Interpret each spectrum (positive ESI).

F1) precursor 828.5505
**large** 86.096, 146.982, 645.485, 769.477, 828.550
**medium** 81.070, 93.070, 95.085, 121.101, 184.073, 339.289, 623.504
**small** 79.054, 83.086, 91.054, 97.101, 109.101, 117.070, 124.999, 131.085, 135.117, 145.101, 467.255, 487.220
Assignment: Ion C46H80NNaO8P+, likely [M+Na]+ of C46H80NO8P; structure open. RT 8.4 min.
Peaks: 81.070 = C6H9+; 86.096 = C5H12N+; 93.070 = C7H9+; 95.085 = C7H11+; 121.101 = C9H13+; 146.982 = C2H5NaO4P+; 339.289 = C21H39O3+; 487.220 = C25H37NaO6P+; 769.477 = C43H71NaO8P+ loss of C3H9N; 828.550 = C46H80NNaO8P+ precursor

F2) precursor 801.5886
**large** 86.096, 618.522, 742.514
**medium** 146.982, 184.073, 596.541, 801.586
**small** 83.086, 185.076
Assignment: Neutral losses: C3H9N to 742.514. Fragments with one fitting formula: 86.096 C5H12N+. RT 8.5 min.

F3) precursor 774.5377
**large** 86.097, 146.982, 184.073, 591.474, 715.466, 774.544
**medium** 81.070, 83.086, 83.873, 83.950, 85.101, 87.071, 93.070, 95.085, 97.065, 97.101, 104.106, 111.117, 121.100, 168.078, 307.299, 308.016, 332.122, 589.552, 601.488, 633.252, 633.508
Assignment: Ion C43H78NNaO7P+, likely [M+Na]+ of C43H78NO7P; structure open. RT 8.4 min.
Peaks: 81.070 = C6H9+; 83.086 = C6H11+; 85.101 = C6H13+; 86.097 = C5H12N+; 93.070 = C7H9+; 95.085 = C7H11+; 97.065 = C6H9O+; 97.101 = C7H13+; 104.106 = C5H14NO+; 111.117 = C8H15+; 121.100 = C9H13+; 146.982 = C2H5NaO4P+; 307.299 = C21H39O+; 715.466 = C40H69NaO7P+ loss of C3H9N; 774.544 = C43H78NNaO7P+ precursor

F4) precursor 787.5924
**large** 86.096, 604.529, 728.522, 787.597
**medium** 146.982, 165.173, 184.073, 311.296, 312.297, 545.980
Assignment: Neutral losses: C3H9N to 728.522. Fragments with one fitting formula: 86.096 C5H12N+. RT 8.3 min.

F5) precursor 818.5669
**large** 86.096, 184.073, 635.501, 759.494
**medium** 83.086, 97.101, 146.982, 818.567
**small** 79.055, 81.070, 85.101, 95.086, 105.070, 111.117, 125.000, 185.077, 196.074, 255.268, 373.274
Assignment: Ion C45H82NNaO8P+, likely [M+Na]+ of C45H82NO8P; structure open. RT 8.3 min.
Peaks: 83.086 = C6H11+; 86.096 = C5H12N+; 97.101 = C7H13+; 111.117 = C8H15+; 146.982 = C2H5NaO4P+; 759.494 = C42H73NaO8P+ loss of C3H9N; 818.567 = C45H82NNaO8P+ precursor

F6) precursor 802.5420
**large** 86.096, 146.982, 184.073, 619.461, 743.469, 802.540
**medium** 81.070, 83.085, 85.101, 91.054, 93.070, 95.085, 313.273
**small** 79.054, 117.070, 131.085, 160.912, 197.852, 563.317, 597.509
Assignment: Best ion formula, uncertain: C44H78NNaO8P+. RT 8.3 min.
Peaks: 79.054 = C6H7+; 81.070 = C6H9+; 83.085 = C6H11+; 85.101 = C6H13+; 86.096 = C5H12N+; 91.054 = C7H7+; 93.070 = C7H9+; 95.085 = C7H11+; 117.070 = C9H9+; 131.085 = C10H11+; 146.982 = C2H5NaO4P+; 313.273 = C19H37O3+; 563.317 = C31H48O7P+; 802.540 = C44H78NNaO8P+ precursor

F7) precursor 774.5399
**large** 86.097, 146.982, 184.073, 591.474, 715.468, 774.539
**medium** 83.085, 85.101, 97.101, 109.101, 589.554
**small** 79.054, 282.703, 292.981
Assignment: Ion C43H78NNaO7P+, likely [M+Na]+ of C43H78NO7P; structure open. Likely class: Glycerophospholipids. RT 8.3 min.
Peaks: 79.054 = C6H7+; 83.085 = C6H11+; 85.101 = C6H13+; 86.097 = C5H12N+; 97.101 = C7H13+; 109.101 = C8H13+; 146.982 = C2H5NaO4P+; 715.468 = C40H69NaO7P+ loss of C3H9N; 774.539 = C43H78NNaO7P+ precursor

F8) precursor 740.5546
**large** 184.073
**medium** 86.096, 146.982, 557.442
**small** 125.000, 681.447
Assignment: Probably PC O-34:4, C42H78NO7P, as [M+H]+. RT 8.3 min.
Peaks: 86.096 = C5H12N+

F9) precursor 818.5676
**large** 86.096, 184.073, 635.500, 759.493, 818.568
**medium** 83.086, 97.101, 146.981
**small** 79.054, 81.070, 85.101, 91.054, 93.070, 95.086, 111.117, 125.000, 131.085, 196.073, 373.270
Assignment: Ion C45H82NNaO8P+, likely [M+Na]+ of C45H82NO8P; structure open. RT 8.5 min.
Peaks: 83.086 = C6H11+; 86.096 = C5H12N+; 97.101 = C7H13+; 111.117 = C8H15+; 146.981 = C2H5NaO4P+; 759.493 = C42H73NaO8P+ loss of C3H9N; 818.568 = C45H82NNaO8P+ precursor

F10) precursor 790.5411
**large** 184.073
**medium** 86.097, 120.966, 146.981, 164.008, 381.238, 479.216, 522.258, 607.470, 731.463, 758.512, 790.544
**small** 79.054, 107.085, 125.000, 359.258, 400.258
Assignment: Best ion formula, uncertain: C45H77NO8P+. RT 8.4 min.
Peaks: 86.097 = C5H12N+; 125.000 = C2H6O4P+; 381.238 = C18H38O6P+; 522.258 = C27H41NO7P+; 731.463 = C42H68O8P+ loss of C3H9N; 758.512 = C44H73NO7P+ loss of CH4O; 790.544 = C45H77NO8P+ precursor

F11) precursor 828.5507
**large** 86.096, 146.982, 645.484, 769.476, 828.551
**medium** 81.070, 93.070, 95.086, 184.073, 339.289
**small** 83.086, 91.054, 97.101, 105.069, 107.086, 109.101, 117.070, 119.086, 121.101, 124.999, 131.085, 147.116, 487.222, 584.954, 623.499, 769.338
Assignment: Ion C46H80NNaO8P+, likely [M+Na]+ of C46H80NO8P; structure open. RT 8.5 min.
Peaks: 81.070 = C6H9+; 86.096 = C5H12N+; 91.054 = C7H7+; 93.070 = C7H9+; 95.086 = C7H11+; 119.086 = C9H11+; 146.982 = C2H5NaO4P+; 769.476 = C43H71NaO8P+ loss of C3H9N; 828.551 = C46H80NNaO8P+ precursor

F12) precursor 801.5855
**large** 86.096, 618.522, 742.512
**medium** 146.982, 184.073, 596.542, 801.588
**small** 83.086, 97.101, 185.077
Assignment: Neutral losses: C3H9N to 742.512. Fragments with one fitting formula: 86.096 C5H12N+. RT 8.5 min.

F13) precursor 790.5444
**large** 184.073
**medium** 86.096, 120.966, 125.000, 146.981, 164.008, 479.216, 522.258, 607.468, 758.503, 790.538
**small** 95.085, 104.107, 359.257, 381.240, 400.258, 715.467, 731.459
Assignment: Best ion formula, uncertain: C45H77NO8P+. RT 8.4 min.
Peaks: 86.096 = C5H12N+; 125.000 = C2H6O4P+; 790.538 = C45H77NO8P+ precursor

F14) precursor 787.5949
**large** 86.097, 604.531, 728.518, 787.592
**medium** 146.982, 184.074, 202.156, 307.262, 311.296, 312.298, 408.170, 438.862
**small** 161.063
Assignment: Neutral losses: C3H9N to 728.518. Fragments with one fitting formula: 86.097 C5H12N+. RT 8.3 min.

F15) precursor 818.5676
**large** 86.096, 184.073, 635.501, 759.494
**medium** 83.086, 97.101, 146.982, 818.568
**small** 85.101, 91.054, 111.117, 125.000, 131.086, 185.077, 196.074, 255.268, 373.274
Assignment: Ion C45H82NNaO8P+, likely [M+Na]+ of C45H82NO8P; structure open. RT 8.4 min.
Peaks: 83.086 = C6H11+; 86.096 = C5H12N+; 97.101 = C7H13+; 146.982 = C2H5NaO4P+; 759.494 = C42H73NaO8P+ loss of C3H9N; 818.568 = C45H82NNaO8P+ precursor

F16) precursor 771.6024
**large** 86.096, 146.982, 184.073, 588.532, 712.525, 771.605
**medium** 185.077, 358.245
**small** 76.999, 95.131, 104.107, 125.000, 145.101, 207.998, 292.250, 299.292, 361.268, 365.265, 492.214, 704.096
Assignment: Best ion formula, uncertain: C41H85N2NaO7P+. RT 8.4 min.
Peaks: 86.096 = C5H12N+; 104.107 = C5H14NO+; 145.101 = C11H13+; 146.982 = C2H5NaO4P+; 207.998 = C3H8NNaO6P+; 292.250 = C15H34NO4+; 712.525 = C38H76NNaO7P+ loss of C3H9N; 771.605 = C41H85N2NaO7P+ precursor

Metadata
Organism or sample type: Tunicata
MS platform: 6545 Q-TOF LC/MS
Study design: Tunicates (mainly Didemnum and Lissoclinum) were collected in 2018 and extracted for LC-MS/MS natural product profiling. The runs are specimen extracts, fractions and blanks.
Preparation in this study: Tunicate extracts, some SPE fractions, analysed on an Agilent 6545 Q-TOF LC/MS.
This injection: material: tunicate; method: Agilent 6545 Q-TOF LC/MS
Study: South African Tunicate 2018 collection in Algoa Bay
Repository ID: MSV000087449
